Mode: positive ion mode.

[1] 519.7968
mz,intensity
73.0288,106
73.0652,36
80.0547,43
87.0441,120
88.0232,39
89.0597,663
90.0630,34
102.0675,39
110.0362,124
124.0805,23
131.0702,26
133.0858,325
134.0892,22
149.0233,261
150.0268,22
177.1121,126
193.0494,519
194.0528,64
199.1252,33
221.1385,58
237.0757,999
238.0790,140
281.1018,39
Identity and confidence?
Fragments with one fitting formula: 133.0858 C6H13O3+, 89.0597 C4H9O2+, 87.0441 C4H7O2+, 73.0288 C3H5O2+. Commonly read as 133.0858 (polyethylene glycol unit), 89.0597 (polyethylene glycol unit), though other structures fit. The spectrum may be mixed. Observed at 624 s. Collision energy 30.

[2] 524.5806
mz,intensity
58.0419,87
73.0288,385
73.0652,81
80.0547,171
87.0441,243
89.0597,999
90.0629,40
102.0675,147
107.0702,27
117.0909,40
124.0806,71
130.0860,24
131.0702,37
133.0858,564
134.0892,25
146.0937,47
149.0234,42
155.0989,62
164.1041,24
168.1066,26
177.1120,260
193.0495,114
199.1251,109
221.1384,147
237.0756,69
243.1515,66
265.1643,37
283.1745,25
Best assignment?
Fragments with one fitting formula: 133.0858 C6H13O3+, 89.0597 C4H9O2+, 87.0441 C4H7O2+, 73.0652 C4H9O+, 73.0288 C3H5O2+. Commonly read as 133.0858 (polyethylene glycol unit), 89.0597 (polyethylene glycol unit), though other structures fit. The spectrum may be mixed. Observed at 626 s. Collision energy 30.

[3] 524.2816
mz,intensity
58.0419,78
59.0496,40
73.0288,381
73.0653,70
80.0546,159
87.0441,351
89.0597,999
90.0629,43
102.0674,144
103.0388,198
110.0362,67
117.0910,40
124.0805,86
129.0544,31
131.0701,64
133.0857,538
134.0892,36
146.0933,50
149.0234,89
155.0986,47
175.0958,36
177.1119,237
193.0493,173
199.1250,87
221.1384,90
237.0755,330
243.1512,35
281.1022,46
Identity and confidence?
Fragments with one fitting formula: 133.0857 C6H13O3+, 131.0701 C6H11O3+, 103.0388 C4H7O3+, 89.0597 C4H9O2+, 87.0441 C4H7O2+, 73.0653 C4H9O+, 73.0288 C3H5O2+. Commonly read as 133.0857 (polyethylene glycol unit), 89.0597 (polyethylene glycol unit), though other structures fit. The spectrum may be mixed. Observed at 630 s. Collision energy 30.

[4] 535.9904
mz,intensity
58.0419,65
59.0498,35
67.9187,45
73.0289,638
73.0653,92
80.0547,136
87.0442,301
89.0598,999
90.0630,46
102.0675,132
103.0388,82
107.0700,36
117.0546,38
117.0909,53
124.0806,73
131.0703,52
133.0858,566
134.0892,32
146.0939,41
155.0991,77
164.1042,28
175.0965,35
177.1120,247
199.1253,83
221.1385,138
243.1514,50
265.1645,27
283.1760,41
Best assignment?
Fragments with one fitting formula: 133.0858 C6H13O3+, 131.0703 C6H11O3+, 117.0909 C6H13O2+, 103.0388 C4H7O3+, 89.0598 C4H9O2+, 87.0442 C4H7O2+, 73.0653 C4H9O+, 73.0289 C3H5O2+. Commonly read as 133.0858 (polyethylene glycol unit), 89.0598 (polyethylene glycol unit), though other structures fit. The spectrum may be mixed. Observed at 631 s. Collision energy 30.

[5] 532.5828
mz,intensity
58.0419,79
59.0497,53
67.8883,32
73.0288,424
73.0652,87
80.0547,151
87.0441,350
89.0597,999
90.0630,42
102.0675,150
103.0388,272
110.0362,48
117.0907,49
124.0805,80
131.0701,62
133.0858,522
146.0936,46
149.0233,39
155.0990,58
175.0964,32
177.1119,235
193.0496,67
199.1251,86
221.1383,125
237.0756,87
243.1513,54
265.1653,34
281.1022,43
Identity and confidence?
Fragments with one fitting formula: 133.0858 C6H13O3+, 131.0701 C6H11O3+, 103.0388 C4H7O3+, 89.0597 C4H9O2+, 87.0441 C4H7O2+, 73.0652 C4H9O+, 73.0288 C3H5O2+, 59.0497 C3H7O+. Commonly read as 133.0858 (polyethylene glycol unit), 89.0597 (polyethylene glycol unit), though other structures fit. The spectrum may be mixed. Observed at 632 s. Collision energy 30.

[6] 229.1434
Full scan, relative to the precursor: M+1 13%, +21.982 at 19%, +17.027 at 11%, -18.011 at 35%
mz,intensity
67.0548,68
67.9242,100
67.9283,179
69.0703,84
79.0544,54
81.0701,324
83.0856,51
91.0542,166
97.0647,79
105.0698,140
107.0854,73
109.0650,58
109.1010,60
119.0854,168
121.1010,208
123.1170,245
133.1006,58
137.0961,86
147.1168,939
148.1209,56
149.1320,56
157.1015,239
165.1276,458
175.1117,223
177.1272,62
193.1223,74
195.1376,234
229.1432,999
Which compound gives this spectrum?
Likely the lipid FA 12:2;O2 (C12H20O4, [M+H]+). Observed at 633 s. Collision energy 30.
Peak assignments: 67.0548 C5H7+ loss of C7H14O4; 69.0703 C5H9+ loss of C7H12O4; 79.0544 C6H7+ loss of C6H14O4; 81.0701 C6H9+ loss of C6H12O4; 83.0856 C6H11+ loss of C6H10O4; 91.0542 C7H7+ loss of C5H14O4; 97.0647 C6H9O+ loss of C6H12O3; 105.0698 C8H9+ loss of C4H12O4; 107.0854 C8H11+ loss of C4H10O4; 109.0650 C7H9O+ loss of C5H12O3; 109.1010 C8H13+ loss of C4H8O4; 119.0854 C9H11+ loss of C3H10O4; 121.1010 C9H13+ loss of C3H8O4; 123.1170 C9H15+ loss of C3H6O4; 133.1006 C10H13+ loss of C2H8O4; 137.0961 C9H13O+ loss of C3H8O3; 147.1168 C11H15+ loss of CH6O4; 149.1320 C11H17+ loss of CH4O4; 157.1015 C12H13+ loss of H8O4; 165.1276 C11H17O+ loss of CH2O2 + H2O; 175.1117 C12H15O+ loss of 3 H2O; 193.1223 C12H17O2+ loss of 2 H2O; 229.1432 C12H21O4+ (precursor)

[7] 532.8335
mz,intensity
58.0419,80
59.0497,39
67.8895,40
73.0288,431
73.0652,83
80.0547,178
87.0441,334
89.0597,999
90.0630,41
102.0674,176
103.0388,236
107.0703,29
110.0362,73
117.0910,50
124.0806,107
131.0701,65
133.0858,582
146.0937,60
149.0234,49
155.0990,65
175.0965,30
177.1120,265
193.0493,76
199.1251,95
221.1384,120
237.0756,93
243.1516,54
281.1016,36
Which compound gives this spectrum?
Fragments with one fitting formula: 133.0858 C6H13O3+, 131.0701 C6H11O3+, 117.0910 C6H13O2+, 103.0388 C4H7O3+, 89.0597 C4H9O2+, 87.0441 C4H7O2+, 73.0652 C4H9O+, 73.0288 C3H5O2+. Commonly read as 133.0858 (polyethylene glycol unit), 89.0597 (polyethylene glycol unit), though other structures fit. The spectrum may be mixed. Observed at 633 s. Collision energy 30.

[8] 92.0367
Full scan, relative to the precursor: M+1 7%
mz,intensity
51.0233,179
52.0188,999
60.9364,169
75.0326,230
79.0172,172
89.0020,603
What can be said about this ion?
Fragments with one fitting formula: 52.0188 C3H2N+, 51.0233 C4H3+. Observed at 646 s. Collision energy 30.

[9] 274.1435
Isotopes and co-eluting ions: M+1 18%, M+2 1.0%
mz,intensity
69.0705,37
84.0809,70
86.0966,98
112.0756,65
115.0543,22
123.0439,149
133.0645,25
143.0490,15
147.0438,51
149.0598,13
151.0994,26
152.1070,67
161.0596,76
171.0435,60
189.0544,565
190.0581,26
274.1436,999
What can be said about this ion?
[M+H]+ of C16H19NO3; best candidate, uncertain: O=C(C=CC=Cc1ccc(O)c(O)c1)N1CCCCC1. Class: Piperidines. Observed at 653 s. Collision energy 30.
Peak assignments: 69.0705 C5H9+; 84.0809 C5H10N+ loss of C11H10O3; 86.0966 C5H12N+ loss of C11H8O3; 112.0756 C6H10NO+ loss of C10H10O2; 123.0439 C7H7O2+ loss of C9H13NO; 133.0645 C9H9O+ loss of C7H11NO2; 147.0438 C9H7O2+ loss of C7H13NO; 152.1070 C9H14NO+ loss of C7H6O2; 161.0596 C10H9O2+ loss of C6H11NO; 171.0435 C11H7O2+ loss of C5H13NO; 189.0544 C11H9O3+ loss of C5H11N; 274.1436 C16H20NO3+ (precursor)
Possible structures for C16H19NO3 [M+H]+ (probability): O=C(C=CC=Cc1ccc(O)c(O)c1)N1CCCCC1 (0.66); other (0.34)

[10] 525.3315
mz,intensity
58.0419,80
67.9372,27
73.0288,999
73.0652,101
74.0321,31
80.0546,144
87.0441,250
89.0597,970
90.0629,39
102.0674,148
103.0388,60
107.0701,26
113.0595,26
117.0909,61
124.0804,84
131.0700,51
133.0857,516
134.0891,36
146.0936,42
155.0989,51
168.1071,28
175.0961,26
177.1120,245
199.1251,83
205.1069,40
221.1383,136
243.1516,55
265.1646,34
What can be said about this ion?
Fragments with one fitting formula: 133.0857 C6H13O3+, 131.0700 C6H11O3+, 117.0909 C6H13O2+, 103.0388 C4H7O3+, 89.0597 C4H9O2+, 87.0441 C4H7O2+, 73.0652 C4H9O+, 73.0288 C3H5O2+. Commonly read as 133.0857 (polyethylene glycol unit), 89.0597 (polyethylene glycol unit), though other structures fit. Candidate ion formulas, none certain: C29H50O6P+, score 0.19. The spectrum may be mixed. Observed at 659 s. Collision energy 30.

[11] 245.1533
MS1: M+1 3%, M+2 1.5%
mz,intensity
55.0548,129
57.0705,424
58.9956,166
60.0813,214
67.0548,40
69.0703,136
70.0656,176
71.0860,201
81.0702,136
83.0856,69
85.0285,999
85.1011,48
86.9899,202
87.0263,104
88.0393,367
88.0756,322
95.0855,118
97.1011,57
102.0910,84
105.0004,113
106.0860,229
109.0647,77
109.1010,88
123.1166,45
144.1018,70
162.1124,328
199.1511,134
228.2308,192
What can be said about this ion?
Fragments with one fitting formula: 109.1010 C8H13+, 109.0647 C7H9O+, 97.1011 C7H13+, 95.0855 C7H11+, 85.0285 C4H5O2+, 83.0856 C6H11+, 81.0702 C6H9+, 71.0860 C5H11+, 70.0656 C4H8N+, 69.0703 C5H9+, 60.0813 C3H10N+, 57.0705 C4H9+, 55.0548 C4H7+. Commonly read as 85.0285 (the acylcarnitine marker), 70.0656 (proline immonium), though other structures fit. Observed at 661 s. Collision energy 30.

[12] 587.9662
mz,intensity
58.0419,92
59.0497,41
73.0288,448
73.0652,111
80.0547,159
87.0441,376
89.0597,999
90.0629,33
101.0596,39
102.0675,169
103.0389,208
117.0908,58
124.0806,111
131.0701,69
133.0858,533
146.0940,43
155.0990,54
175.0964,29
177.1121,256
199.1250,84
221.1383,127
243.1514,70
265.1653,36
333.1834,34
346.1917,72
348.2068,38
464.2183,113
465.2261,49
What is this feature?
Fragments with one fitting formula: 133.0858 C6H13O3+, 131.0701 C6H11O3+, 117.0908 C6H13O2+, 103.0389 C4H7O3+, 89.0597 C4H9O2+, 87.0441 C4H7O2+, 73.0652 C4H9O+, 73.0288 C3H5O2+. Commonly read as 133.0858 (polyethylene glycol unit), 89.0597 (polyethylene glycol unit), though other structures fit. The spectrum may be mixed. Observed at 669 s. Collision energy 30.

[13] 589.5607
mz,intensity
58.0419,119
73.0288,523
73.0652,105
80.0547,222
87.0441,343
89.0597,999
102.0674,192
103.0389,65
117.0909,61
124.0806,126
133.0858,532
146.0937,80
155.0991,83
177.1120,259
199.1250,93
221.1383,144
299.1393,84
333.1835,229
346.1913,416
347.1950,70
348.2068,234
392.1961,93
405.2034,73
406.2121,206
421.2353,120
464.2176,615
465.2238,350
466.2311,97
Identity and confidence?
Fragments with one fitting formula: 133.0858 C6H13O3+, 117.0909 C6H13O2+, 103.0389 C4H7O3+, 89.0597 C4H9O2+, 87.0441 C4H7O2+, 73.0652 C4H9O+, 73.0288 C3H5O2+. Commonly read as 133.0858 (polyethylene glycol unit), 89.0597 (polyethylene glycol unit), though other structures fit. The spectrum may be mixed. Observed at 669 s. Collision energy 30.

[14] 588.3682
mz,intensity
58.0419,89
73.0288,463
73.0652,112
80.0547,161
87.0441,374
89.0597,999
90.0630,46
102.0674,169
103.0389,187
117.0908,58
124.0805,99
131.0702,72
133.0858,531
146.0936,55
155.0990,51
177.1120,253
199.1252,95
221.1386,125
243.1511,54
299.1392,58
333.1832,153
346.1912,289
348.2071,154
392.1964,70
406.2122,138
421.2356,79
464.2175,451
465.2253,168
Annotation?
Fragments with one fitting formula: 133.0858 C6H13O3+, 131.0702 C6H11O3+, 103.0389 C4H7O3+, 89.0597 C4H9O2+, 87.0441 C4H7O2+, 73.0652 C4H9O+, 73.0288 C3H5O2+. Commonly read as 133.0858 (polyethylene glycol unit), 89.0597 (polyethylene glycol unit), though other structures fit. The spectrum may be mixed. Observed at 669 s. Collision energy 30.

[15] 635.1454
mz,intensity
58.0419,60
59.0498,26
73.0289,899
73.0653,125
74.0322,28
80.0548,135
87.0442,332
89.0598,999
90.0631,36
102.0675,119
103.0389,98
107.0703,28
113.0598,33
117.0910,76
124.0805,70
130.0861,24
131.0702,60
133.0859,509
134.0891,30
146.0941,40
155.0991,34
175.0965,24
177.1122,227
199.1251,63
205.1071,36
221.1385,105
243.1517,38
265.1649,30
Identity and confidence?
Fragments with one fitting formula: 133.0859 C6H13O3+, 131.0702 C6H11O3+, 117.0910 C6H13O2+, 103.0389 C4H7O3+, 89.0598 C4H9O2+, 87.0442 C4H7O2+, 73.0653 C4H9O+, 73.0289 C3H5O2+. Commonly read as 133.0859 (polyethylene glycol unit), 89.0598 (polyethylene glycol unit), though other structures fit. The spectrum may be mixed. Observed at 676 s. Collision energy 30.

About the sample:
Acquired on: Thermo Scientific Q Exactive Plus
MassIVE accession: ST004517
